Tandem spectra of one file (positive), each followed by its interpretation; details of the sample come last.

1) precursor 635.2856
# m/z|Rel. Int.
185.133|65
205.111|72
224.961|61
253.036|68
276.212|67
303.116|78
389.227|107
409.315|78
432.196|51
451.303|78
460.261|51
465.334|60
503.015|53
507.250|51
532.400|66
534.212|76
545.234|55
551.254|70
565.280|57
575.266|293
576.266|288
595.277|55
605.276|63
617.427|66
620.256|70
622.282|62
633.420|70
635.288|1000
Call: Tentative composition C37H39N4O6+. This ion alone may not settle the call. tR 8.6 min.

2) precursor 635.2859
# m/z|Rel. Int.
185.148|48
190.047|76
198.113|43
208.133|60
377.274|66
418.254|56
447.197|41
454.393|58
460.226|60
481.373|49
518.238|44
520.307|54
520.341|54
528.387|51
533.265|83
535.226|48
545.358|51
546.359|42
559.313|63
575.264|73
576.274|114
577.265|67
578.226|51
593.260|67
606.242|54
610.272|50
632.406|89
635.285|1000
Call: Tentative composition C37H39N4O6+. This ion alone may not settle the call. tR 8.6 min.

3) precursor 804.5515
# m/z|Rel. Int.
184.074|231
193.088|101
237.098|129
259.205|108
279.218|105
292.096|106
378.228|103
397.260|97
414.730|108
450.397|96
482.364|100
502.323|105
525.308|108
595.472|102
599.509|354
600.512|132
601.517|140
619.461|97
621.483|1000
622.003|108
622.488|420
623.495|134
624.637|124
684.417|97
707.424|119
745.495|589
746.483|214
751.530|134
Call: Tentatively the lipid PC 36:4 (C44H80NO8P, [M+Na]+). tR 8.7 min.
Annotated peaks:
193.088 C14H11N+•
259.205 C18H27O+
279.218 C17H29NO2+•
292.096 C18H14NO3+
378.228 C21H32NO5+
482.364 C31H48NO3+
746.483 C41H72NaO8P+•
751.530 C43H76O8P+ (loss of CH4NNa)

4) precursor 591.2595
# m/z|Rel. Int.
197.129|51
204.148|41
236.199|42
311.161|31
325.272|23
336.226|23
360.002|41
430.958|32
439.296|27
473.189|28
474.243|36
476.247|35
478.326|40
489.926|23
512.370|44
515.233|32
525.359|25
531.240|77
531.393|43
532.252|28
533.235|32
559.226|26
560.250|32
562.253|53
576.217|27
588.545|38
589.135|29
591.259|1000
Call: Precursor loses C2H4O2 to 531.240. Formula: undetermined. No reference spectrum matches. tR 8.7 min.

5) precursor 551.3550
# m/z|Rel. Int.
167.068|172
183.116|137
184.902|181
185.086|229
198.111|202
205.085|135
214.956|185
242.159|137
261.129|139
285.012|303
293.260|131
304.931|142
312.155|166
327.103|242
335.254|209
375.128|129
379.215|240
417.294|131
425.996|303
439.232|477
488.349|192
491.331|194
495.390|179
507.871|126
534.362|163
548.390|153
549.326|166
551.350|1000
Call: Tentative composition C29H52NaO8+. A better scan would help confirm this. tR 8.9 min.

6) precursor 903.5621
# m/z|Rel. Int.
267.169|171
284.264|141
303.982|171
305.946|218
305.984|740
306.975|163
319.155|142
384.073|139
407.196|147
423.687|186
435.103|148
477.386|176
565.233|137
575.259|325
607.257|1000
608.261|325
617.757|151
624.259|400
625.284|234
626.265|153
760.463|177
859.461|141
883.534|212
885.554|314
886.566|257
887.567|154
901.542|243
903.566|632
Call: Likely formula C55H74N4O7 ([M+H]+, ion C55H75N4O7+). Class: Tetrapyrroles and derivatives. A better scan would help confirm this. tR 8.9 min.
Annotated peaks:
384.073 C22H12N2O5+•
407.196 C24H27N2O4+
477.386 C32H49N2O+
565.233 C34H33N2O6+
575.259 C32H37N3O7+•
607.257 C35H35N4O6+
624.259 C35H36N4O7+•
885.554 C55H73N4O6+ (loss of H2O)
903.566 C55H75N4O7+ (precursor)
Candidates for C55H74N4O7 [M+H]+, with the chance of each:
0.11 C=Cc1c(C)c2cc3nc(c4c5nc(cc6[nH]c(cc1[nH]2)c(C)c6CC)C(C)=C5C(=O)OC4(O)C(=O)OC)C(CCC(=O)OCC=C(C)CCCC(C)CCCC(C)CCCC(C)C)C3C
0.03 C=Cc1c(C)c2cc3nc(c4c5nc(cc6[nH]c(cc1[nH]2)c(C)c6CC)C(C)=C5C1(O)OOC41C(=O)OC)C(CCC(=O)OCC=C(C)CCCC(C)CCCC(C)CCCC(C)C)C3C
0.86 something else

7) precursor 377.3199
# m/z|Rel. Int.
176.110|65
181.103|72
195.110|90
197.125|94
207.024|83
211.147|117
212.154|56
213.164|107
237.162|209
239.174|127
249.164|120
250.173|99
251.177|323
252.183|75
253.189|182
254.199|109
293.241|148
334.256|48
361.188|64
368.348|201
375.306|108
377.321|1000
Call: Tentative composition C28H41+. A better scan would help confirm this. tR 8.9 min.

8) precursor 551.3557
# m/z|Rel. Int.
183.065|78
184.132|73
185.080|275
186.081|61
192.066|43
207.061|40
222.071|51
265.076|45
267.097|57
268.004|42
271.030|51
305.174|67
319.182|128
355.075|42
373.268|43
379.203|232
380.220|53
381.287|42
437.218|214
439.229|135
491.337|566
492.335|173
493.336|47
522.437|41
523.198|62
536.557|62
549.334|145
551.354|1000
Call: Tentative composition C29H52NaO8+. A better scan would help confirm this. tR 9.0 min.

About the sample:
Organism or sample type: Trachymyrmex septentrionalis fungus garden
MS platform: maXis
Method: C18 reversed phase, ESI, maXis Q-TOF
Material: fungus garden
Extract: dichloromethane/methanol
Study: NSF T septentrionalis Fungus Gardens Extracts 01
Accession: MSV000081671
